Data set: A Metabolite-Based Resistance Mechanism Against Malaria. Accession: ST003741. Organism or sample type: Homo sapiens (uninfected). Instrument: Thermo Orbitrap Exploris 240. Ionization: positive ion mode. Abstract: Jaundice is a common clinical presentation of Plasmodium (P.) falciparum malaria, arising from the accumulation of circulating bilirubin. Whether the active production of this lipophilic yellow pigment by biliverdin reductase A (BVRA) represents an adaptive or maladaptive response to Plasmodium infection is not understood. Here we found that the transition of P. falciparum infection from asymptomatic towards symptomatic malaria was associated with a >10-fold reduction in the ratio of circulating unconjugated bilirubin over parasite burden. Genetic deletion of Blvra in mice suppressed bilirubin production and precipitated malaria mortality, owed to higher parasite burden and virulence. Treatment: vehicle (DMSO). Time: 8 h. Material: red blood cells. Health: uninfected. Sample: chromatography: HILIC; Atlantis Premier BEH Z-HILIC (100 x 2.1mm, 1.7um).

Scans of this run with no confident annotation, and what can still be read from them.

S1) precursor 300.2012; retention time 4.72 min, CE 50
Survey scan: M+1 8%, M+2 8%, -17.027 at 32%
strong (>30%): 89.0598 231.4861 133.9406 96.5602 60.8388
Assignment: Tentative composition C12H30NO7+. This scan alone may not settle the call. Some main peaks are unassigned, so the spectrum may be mixed.

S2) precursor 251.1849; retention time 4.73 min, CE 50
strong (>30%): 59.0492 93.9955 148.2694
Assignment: Tentatively Tetrapropylene glycol, CC(O)COC(C)COC(C)COC(C)CO (C12H26O5, [M+H]+). This scan alone may not settle the call. (p = 0.66).
Possible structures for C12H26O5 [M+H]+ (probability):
Tetrapropylene glycol, CC(O)COC(C)COC(C)COC(C)CO, p=0.66
CC(O)COC(C)COCC(C)OCC(C)O, p=0.06
other, p=0.28
Peaks:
59.0492: C3H7O+

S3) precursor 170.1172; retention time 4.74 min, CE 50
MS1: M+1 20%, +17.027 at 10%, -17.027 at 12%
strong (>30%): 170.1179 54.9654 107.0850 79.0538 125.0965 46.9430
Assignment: The ion is C9H16NO2+. (p = 0.98).
Peaks:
170.1179: C9H16NO2+ precursor
125.0965: C8H13O+ (loss of CH3NO)
107.0850: C8H11+ (loss of CH5NO2)
79.0538: C6H7+ (loss of C3H9NO2)

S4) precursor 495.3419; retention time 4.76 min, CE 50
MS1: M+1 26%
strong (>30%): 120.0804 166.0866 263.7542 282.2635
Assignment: Tentative composition C27H47N2O6+. (p = 0.52).
Peaks:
166.0866: C9H12NO2+
120.0804: C8H10N+

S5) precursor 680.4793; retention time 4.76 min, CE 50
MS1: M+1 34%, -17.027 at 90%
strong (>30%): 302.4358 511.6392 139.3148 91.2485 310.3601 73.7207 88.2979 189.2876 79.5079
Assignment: Tentative composition C42H67NO4P+. This ion alone may not settle the call. Some main peaks are unassigned, so the spectrum may be mixed.

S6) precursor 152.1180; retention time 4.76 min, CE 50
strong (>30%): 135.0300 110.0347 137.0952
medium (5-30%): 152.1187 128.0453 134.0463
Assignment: The ion is C8H14N3+. This scan alone may not settle the call. The spectrum may be mixed.

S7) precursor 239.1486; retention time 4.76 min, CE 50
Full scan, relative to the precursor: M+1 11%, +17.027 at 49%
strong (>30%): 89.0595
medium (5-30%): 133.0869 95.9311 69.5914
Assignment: Tentatively pentaethylene glycol, OCCOCCOCCOCCOCCO (C10H22O6, [M+H]+). (p = 0.52).
Possible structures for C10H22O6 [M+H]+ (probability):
pentaethylene glycol, OCCOCCOCCOCCOCCO, p=0.52
other, p=0.48
Peaks:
89.0595: C4H9O2+

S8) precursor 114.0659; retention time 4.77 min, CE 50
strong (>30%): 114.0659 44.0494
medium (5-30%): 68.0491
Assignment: C4H8N3O+; most likely C4H7N3O as [M+H]+. No structure assigned. (p = 0.88).
Possible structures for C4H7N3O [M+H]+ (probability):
Creatinine, CN1CC(=O)NC1=N, p=0.41
other, p=0.59
Peaks:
114.0659: C4H8N3O+ precursor
44.0494: C2H6N+ (loss of C2H2N2O)

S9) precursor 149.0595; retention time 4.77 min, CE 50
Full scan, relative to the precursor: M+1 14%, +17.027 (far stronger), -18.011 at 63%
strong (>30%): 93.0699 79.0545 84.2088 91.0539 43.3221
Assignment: C9H9O2+; most likely C9H8O2 as [M+H]+. No structure assigned. (p = 0.75).
Possible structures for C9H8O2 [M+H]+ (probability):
3a,7a-dihydro-1-benzofuran-5-carbaldehyde, O=CC1=CC2C=COC2C=C1, p=0.07
4-methyl-3H-1-benzofuran-2-one, Cc1cccc2c1CC(=O)O2, p=0.03
other, p=0.90
Peaks:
93.0699: C7H9+ (loss of C2O2)
91.0539: C7H7+ (loss of C2H2O2)
79.0545: C6H7+ (loss of C3H2O2)

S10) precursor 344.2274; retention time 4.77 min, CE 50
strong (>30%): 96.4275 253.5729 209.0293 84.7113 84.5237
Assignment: Tentative composition C14H34NO8+. This scan alone may not settle the call. Some main peaks are unassigned, so the spectrum may be mixed.

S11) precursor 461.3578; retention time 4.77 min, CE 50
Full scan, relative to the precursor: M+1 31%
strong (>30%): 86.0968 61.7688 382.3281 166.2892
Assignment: Tentative composition C24H49N2O6+. This scan alone may not settle the call.

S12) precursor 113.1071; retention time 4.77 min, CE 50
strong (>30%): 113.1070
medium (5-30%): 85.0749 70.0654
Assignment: The ion is C6H13N2+. This scan alone may not settle the call.

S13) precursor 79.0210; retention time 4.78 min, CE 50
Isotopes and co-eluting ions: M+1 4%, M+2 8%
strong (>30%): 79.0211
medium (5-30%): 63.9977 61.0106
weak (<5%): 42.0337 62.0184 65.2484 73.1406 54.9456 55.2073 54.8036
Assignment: [M+H]+ of C2H6OS, probably Dimethyl sulfoxide, C[S+](C)[O-]. (p = 0.90).
Possible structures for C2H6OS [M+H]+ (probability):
Dimethyl sulfoxide, C[S+](C)[O-], p=0.90
other, p=0.10
Peaks:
79.0211: C2H7OS+ precursor
61.0106: C2H5S+ (loss of H2O)

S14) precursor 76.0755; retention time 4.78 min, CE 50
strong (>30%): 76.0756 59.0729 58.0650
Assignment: [M+H]+ of C3H9NO: Trimethylamine N-oxide, C[N+](C)(C)[O-]. (p = 0.90).
Possible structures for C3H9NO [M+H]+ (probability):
Trimethylamine N-oxide, C[N+](C)(C)[O-], p=0.90
other, p=0.10
Peaks:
76.0756: C3H10NO+ precursor
58.0650: C3H8N+ (loss of H2O)

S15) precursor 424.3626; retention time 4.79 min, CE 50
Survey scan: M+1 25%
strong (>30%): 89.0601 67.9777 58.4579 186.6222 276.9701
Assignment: [M+NH4]+ of C22H46O6; a weak lead is Laureth-5, CCCCCCCCCCCCOCCOCCOCCOCCOCCO or something close to it. Some main peaks are unassigned, so the spectrum may be mixed.

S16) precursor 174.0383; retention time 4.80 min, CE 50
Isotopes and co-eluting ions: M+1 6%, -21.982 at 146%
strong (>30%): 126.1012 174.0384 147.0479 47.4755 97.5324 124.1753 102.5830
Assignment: The ion is C5H5N5NaO+. This ion alone may not settle the call. Some main peaks are unassigned, so the spectrum may be mixed.

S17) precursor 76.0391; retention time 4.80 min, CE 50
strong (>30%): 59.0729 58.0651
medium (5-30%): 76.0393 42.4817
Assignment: The ion is C2H6NO2+. The spectrum may be mixed.

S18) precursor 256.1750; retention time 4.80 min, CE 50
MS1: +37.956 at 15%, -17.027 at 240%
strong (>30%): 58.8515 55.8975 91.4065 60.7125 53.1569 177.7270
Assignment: Tentative composition C10H26NO6+. This scan alone may not settle the call. Some main peaks are unassigned, so the spectrum may be mixed.

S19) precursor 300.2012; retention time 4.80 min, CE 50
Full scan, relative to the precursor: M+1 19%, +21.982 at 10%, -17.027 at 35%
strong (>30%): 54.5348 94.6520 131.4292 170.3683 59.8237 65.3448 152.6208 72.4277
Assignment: Tentative composition C12H30NO7+. This scan alone may not settle the call. Some main peaks are unassigned, so the spectrum may be mixed.
